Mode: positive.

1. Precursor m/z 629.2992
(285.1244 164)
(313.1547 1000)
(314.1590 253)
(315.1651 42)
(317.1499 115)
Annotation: Ion formula probably C35H41N4O7+. Confidence 0.69. Elutes at 6.3 min.

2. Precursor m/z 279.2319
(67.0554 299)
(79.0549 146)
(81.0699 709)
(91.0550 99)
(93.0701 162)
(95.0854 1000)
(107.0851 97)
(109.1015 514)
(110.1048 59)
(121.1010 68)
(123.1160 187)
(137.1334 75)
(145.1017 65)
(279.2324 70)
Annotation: Peaks explained: 95.0854 C7H11+, 81.0699 C6H9+. Likely the lipid FA 18:3 (C18H30O2, [M+H]+). Confidence 0.81. Elutes at 6.5 min.

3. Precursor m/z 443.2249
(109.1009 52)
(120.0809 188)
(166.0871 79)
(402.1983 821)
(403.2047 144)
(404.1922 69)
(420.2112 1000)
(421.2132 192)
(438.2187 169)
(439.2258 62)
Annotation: By mass alone: 120.0809 C8H10N+, 109.1009 C8H13+. Possible markers: 120.0809 (phenylalanine immonium). Elutes at 6.7 min.

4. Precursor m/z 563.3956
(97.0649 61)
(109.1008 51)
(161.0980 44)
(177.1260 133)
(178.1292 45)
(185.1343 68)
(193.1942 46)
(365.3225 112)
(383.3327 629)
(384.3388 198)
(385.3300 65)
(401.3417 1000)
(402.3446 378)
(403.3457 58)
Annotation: Losses from the precursor: C6H10O5 to 401.3417, C6H12O6 to 383.3327. C33H55O7+; most likely C33H54O7 as [M+H]+. No structure assigned. Elutes at 7.5 min.

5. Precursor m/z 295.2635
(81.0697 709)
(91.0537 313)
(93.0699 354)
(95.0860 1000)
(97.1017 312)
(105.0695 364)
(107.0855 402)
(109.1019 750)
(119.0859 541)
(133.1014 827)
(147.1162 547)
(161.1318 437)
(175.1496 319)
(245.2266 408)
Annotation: Fragments: 133.1014 C10H13+, 109.1019 C8H13+, 95.0860 C7H11+. C19H35O2+; most likely C19H34O2 as [M+H]+. No structure assigned. Confidence 0.84. Elutes at 7.9 min.

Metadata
Source: Acinonyx jubatus
Instrument: maXis
Study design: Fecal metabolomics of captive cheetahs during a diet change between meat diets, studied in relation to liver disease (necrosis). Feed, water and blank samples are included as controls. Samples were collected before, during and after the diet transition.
This injection: health: healthy; material: feces; method: C18 positive ESI maXis; treatment: original diet (Special Beef)
Project: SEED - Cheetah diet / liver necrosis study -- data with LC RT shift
